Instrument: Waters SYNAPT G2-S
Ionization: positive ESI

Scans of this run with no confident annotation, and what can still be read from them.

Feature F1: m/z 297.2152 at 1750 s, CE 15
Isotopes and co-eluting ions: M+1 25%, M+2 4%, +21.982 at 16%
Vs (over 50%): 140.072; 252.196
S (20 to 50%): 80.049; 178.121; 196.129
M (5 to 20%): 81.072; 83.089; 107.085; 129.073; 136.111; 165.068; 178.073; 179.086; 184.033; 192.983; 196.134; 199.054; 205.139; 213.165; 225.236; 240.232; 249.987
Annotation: By mass alone: 140.072 C7H10NO2+. Formula candidates: C16H29N2O3+ (score 0.36, explains 49%). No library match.

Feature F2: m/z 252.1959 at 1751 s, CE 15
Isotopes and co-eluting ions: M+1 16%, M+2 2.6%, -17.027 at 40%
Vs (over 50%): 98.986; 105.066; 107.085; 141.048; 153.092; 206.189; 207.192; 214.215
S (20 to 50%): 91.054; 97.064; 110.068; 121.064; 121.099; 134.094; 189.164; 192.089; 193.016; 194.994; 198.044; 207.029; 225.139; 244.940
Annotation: Best ion formula, uncertain: C15H26NO2+. Some main peaks are unassigned, so the spectrum may be mixed.

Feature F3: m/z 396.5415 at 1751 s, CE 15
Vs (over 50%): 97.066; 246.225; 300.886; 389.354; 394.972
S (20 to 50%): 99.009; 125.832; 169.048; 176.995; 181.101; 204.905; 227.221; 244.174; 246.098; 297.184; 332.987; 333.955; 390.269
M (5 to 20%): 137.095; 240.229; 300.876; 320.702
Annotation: By mass alone: 99.009 C4H3O3+. Formula: undetermined. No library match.

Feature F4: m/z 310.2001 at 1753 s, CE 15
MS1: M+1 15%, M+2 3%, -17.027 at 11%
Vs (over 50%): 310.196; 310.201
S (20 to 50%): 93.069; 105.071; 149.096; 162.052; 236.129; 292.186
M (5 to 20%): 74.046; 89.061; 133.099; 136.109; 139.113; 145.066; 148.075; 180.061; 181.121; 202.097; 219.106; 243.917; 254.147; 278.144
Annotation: Best ion formula, uncertain: C17H28NO4+. (p = 0.60).
Peaks:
- m/z 93.069 C7H9+
- m/z 105.071 C8H9+
- m/z 133.099 C10H13+ (C7H15NO4 lost)
- m/z 139.113 C9H15O+ (C8H13NO3 lost)
- m/z 145.066 C10H9O+ (C7H19NO3 lost)
- m/z 148.075 C9H10NO+ (C8H18O3 lost)
- m/z 149.096 C10H13O+ (C7H15NO3 lost)
- m/z 181.121 C11H17O2+ (C6H11NO2 lost)
- m/z 236.129 C13H18NO3+ (C4H10O lost)
- m/z 292.186 C17H26NO3+ (H2O lost)
- m/z 310.201 C17H28NO4+ (precursor)

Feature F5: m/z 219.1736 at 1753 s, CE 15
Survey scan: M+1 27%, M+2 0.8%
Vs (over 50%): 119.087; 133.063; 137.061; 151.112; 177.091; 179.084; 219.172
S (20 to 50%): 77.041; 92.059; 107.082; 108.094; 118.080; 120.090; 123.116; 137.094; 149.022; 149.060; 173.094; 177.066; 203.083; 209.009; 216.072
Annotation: Best ion formula, uncertain: C15H23O+. This spectrum alone may not be enough to confirm it. Some main peaks are unassigned, so the spectrum may be mixed.

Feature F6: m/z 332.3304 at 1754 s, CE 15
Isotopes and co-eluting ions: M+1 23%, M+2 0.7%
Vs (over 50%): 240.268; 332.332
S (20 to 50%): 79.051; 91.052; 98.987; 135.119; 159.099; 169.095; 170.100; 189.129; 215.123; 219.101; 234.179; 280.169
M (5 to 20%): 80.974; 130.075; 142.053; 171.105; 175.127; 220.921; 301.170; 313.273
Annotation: [M]+ of C23H42N; probably Benzyl-dimethyl-tetradecylammonium, CCCCCCCCCCCCCC[N+](C)(C)Cc1ccccc1 or a near isomer. Some main peaks are unassigned, so the spectrum may be mixed.

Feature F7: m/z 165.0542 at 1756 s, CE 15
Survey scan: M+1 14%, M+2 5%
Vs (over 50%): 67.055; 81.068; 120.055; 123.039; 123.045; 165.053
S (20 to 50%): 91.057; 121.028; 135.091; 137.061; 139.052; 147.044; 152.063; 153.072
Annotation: Best ion formula, uncertain: C9H9O3+. (p = 0.69).
Peaks:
- m/z 67.055 C5H7+ (C4H2O3 lost)
- m/z 121.028 C7H5O2+ (C2H4O lost)
- m/z 123.045 C7H7O2+ (C2H2O lost)
- m/z 137.061 C8H9O2+ (CO lost)
- m/z 147.044 C9H7O2+ (H2O lost)
- m/z 165.053 C9H9O3+ (precursor)

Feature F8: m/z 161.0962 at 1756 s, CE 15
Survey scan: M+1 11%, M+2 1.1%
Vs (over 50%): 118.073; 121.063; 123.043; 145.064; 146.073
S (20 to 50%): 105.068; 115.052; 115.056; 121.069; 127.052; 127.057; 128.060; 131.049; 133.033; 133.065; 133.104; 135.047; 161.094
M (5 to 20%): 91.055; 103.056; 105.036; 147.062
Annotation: Best ion formula, uncertain: C11H13O+. (p = 0.79).
Chance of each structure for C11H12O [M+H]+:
- 6-Methoxy-1,2-dihydronaphthalene, COc1ccc2c(c1)C=CCC2 (4%)
- 4-[(1E)-buta-1,3-dienyl]-2-methylphenol, C=CC=Cc1ccc(O)c(C)c1 (4%)
- 1,3-diethenyl-2-methoxybenzene, C=Cc1cccc(C=C)c1OC (4%)
- none of these (88%)
Peaks:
- m/z 91.055 C7H7+ (C4H6O lost)
- m/z 103.056 C8H7+ (C3H6O lost)
- m/z 105.068 C8H9+ (C3H4O lost)
- m/z 115.052 C9H7+ (C2H6O lost)
- m/z 121.063 C8H9O+ (C3H4 lost)
- m/z 127.052 C10H7+ (CH6O lost)
- m/z 131.049 C9H7O+ (C2H6 lost)
- m/z 133.065 C9H9O+ (C2H4 lost)
- m/z 145.064 C10H9O+ (CH4 lost)
- m/z 161.094 C11H13O+ (precursor)
